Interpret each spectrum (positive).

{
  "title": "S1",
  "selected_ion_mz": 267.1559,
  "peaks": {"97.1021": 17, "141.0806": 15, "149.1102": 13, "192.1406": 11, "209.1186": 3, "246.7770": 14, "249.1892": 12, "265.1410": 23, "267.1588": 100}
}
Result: Tentative composition C15H23O4+. This scan alone may not settle the call. Elutes at 8.0 min.

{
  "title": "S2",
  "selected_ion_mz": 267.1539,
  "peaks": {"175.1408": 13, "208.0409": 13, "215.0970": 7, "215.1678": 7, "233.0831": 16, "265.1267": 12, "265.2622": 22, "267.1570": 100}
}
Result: Tentative composition C13H24NaO4+. This scan alone may not settle the call. Elutes at 8.1 min.

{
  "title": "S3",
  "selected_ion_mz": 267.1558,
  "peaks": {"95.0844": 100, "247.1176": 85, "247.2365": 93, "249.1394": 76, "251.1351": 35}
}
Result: Tentative composition C15H23O4+. This scan alone may not settle the call. Elutes at 7.9 min.

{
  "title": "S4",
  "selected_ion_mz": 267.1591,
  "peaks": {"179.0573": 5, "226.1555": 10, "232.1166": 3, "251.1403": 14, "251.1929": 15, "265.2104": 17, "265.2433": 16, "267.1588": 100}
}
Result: Tentative composition C15H23O4+. This scan alone may not settle the call. Elutes at 7.9 min.

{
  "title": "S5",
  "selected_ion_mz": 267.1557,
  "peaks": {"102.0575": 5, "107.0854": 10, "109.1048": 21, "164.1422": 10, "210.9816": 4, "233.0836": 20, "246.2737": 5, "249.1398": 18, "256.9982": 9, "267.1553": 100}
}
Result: Ion formula C13H24NaO4+; adduct and structure open. This scan alone may not settle the call. Elutes at 8.0 min.

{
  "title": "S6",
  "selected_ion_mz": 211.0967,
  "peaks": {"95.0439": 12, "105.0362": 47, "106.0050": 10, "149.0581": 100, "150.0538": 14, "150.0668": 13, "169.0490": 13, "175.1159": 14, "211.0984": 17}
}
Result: [M+H]+ of C11H14O4, probably 2-(2-Hydroxyethoxy)ethyl benzoate, O=C(OCCOCCO)c1ccccc1. Class: Benzene and substituted derivatives. (p = 0.73). Elutes at 7.8 min.
Possible structures for C11H14O4 [M+H]+ (probability): 2-(2-Hydroxyethoxy)ethyl benzoate, O=C(OCCOCCO)c1ccccc1 (73%) | other (27%)
Peak formulas, by exact mass: m/z 149.0581 C9H9O2+ | m/z 169.0490 C8H9O4+ | m/z 211.0984 C11H15O4+ (precursor)

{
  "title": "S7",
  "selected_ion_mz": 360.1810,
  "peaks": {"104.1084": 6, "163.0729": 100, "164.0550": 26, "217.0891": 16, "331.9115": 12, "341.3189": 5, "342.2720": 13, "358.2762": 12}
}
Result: Tentative composition C20H26NO5+. This scan alone may not settle the call. Much of the strong signal is not assigned to this ion. Elutes at 8.3 min.

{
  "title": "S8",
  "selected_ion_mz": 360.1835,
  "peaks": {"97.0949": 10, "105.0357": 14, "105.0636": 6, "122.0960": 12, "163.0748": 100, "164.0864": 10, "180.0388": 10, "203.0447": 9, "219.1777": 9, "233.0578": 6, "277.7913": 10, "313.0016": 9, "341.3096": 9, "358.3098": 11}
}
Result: Likely Di(propylene glycol) dibenzoate, CC(COCC(C)OC(=O)c1ccccc1)OC(=O)c1ccccc1 or a close isomer (C20H22O5, [M+NH4]+). Class: Benzene and substituted derivatives. This scan alone may not settle the call. (p = 0.78). Elutes at 8.1 min.
Possible structures for C20H22O5 [M+NH4]+ (probability): Di(propylene glycol) dibenzoate, CC(COCC(C)OC(=O)c1ccccc1)OC(=O)c1ccccc1 (46%) | 2-(2-benzoyloxypropoxy)propyl benzoate, CC(COC(=O)c1ccccc1)OCC(C)OC(=O)c1ccccc1 (19%) | 2-(1-benzoyloxypropan-2-yloxy)propyl benzoate, CC(COC(=O)c1ccccc1)OC(C)COC(=O)c1ccccc1 (9%) | 3-(3-benzoyloxypropoxy)propyl benzoate, O=C(OCCCOCCCOC(=O)c1ccccc1)c1ccccc1 (8%) | other (18%)
Peak formulas, by exact mass: m/z 163.0748 C10H11O2+

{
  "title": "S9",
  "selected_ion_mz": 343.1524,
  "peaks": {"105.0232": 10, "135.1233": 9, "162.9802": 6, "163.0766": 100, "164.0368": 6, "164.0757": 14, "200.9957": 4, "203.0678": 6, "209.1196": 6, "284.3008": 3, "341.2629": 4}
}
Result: [M+H]+ of C20H22O5, probably Di(propylene glycol) dibenzoate, CC(COCC(C)OC(=O)c1ccccc1)OC(=O)c1ccccc1. (p = 0.81). Elutes at 8.3 min.
Possible structures for C20H22O5 [M+H]+ (probability): Di(propylene glycol) dibenzoate, CC(COCC(C)OC(=O)c1ccccc1)OC(=O)c1ccccc1 (81%) | other (19%)
Peak formulas, by exact mass: m/z 163.0766 C10H11O2+ | m/z 209.1196 C12H17O3+

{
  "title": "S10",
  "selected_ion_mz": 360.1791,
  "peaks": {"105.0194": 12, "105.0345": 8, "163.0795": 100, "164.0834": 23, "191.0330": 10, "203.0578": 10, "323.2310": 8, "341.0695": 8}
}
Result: Ion formula C20H26NO5+; adduct and structure open. Much of the strong signal is not assigned to this ion. Elutes at 8.3 min.

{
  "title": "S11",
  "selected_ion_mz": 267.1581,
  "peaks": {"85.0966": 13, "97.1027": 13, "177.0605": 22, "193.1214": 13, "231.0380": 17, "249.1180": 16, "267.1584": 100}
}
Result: Ion formula C15H23O4+; adduct and structure open. This scan alone may not settle the call. Elutes at 8.2 min.

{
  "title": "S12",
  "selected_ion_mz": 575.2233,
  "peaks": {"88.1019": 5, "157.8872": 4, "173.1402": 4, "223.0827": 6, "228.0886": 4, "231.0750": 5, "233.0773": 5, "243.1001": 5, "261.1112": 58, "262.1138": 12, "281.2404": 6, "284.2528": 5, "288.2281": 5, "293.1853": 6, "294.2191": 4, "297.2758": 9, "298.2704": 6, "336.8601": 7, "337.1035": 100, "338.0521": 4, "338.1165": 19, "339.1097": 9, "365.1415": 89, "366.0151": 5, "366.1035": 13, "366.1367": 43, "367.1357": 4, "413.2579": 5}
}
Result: Likely formula C31H36O9 ([M+Na]+, ion C31H36NaO9+). (p = 0.75). Elutes at 8.3 min.
Peak formulas, by exact mass: m/z 223.0827 C8H15O7+ | m/z 233.0773 C11H14NaO4+ | m/z 293.1853 C19H26NaO+ | m/z 365.1415 C22H21O5+

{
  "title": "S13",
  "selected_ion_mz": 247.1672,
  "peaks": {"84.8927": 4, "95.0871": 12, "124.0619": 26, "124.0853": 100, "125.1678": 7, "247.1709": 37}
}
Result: Tentative composition C16H23O2+. This scan alone may not settle the call. Much of the strong signal is not assigned to this ion. Elutes at 7.9 min.

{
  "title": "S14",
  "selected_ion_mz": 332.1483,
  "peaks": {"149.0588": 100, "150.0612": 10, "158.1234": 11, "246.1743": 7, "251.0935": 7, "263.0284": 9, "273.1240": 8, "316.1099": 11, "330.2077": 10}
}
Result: Tentative composition C18H22NO5+. (p = 0.72). Elutes at 7.8 min.
Peak formulas, by exact mass: m/z 149.0588 C9H9O2+ | m/z 251.0935 C13H15O5+

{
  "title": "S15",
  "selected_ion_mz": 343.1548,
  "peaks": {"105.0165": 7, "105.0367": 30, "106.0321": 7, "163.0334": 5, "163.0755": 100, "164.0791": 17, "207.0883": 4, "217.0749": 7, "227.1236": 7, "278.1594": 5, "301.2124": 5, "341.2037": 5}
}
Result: Tentatively Di(propylene glycol) dibenzoate, CC(COCC(C)OC(=O)c1ccccc1)OC(=O)c1ccccc1 (C20H22O5, [M+H]+). This scan alone may not settle the call. (p = 0.50). Elutes at 7.8 min.
Possible structures for C20H22O5 [M+H]+ (probability): Di(propylene glycol) dibenzoate, CC(COCC(C)OC(=O)c1ccccc1)OC(=O)c1ccccc1 (50%) | 2-(2-benzoyloxypropoxy)propyl benzoate, CC(COC(=O)c1ccccc1)OCC(C)OC(=O)c1ccccc1 (5%) | other (45%)
Peak formulas, by exact mass: m/z 163.0755 C10H11O2+

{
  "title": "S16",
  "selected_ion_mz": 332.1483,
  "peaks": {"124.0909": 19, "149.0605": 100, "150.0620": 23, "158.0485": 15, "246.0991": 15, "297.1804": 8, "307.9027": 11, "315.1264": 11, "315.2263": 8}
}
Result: Tentative composition C18H22NO5+. (p = 0.77). Elutes at 7.9 min.
Possible structures for C18H18O5 [M+NH4]+ (probability): Diethylene glycol dibenzoate, O=C(OCCOCCOC(=O)c1ccccc1)c1ccccc1 (29%) | other (71%)
Peak formulas, by exact mass: m/z 149.0605 C9H9O2+ | m/z 315.1264 C18H19O5+

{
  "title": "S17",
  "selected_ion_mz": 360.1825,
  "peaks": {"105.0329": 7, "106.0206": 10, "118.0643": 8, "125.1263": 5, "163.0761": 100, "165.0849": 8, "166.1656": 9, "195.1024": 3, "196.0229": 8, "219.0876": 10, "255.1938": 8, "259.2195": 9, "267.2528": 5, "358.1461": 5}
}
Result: Likely formula C20H25NO5 ([M+H]+, ion C20H26NO5+). This scan alone may not settle the call. (p = 0.71). Elutes at 8.3 min.
Possible structures for C20H22O5 [M+NH4]+ (probability): Di(propylene glycol) dibenzoate, CC(COCC(C)OC(=O)c1ccccc1)OC(=O)c1ccccc1 (11%) | COc1cc(CCC(=O)C=CCCc2ccc(O)c(O)c2)ccc1O (5%) | other (84%)
Peak formulas, by exact mass: m/z 105.0329 C7H5O+ | m/z 118.0643 C8H8N+ | m/z 163.0761 C10H11O2+ | m/z 196.0229 C8H6NO5+

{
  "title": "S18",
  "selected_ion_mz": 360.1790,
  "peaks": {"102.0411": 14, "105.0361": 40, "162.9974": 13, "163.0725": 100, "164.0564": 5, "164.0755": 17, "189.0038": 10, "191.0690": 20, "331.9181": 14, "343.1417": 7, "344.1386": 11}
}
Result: Ion formula C20H26NO5+; adduct and structure open. This scan alone may not settle the call. Much of the strong signal is not assigned to this ion. Elutes at 8.2 min.

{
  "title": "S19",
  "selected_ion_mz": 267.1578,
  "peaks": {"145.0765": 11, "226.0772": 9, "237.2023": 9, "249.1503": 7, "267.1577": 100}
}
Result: Ion formula C15H23O4+; adduct and structure open. This scan alone may not settle the call. Elutes at 8.0 min.

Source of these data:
Mass spectrometer: maXis
Run type: blank
Method: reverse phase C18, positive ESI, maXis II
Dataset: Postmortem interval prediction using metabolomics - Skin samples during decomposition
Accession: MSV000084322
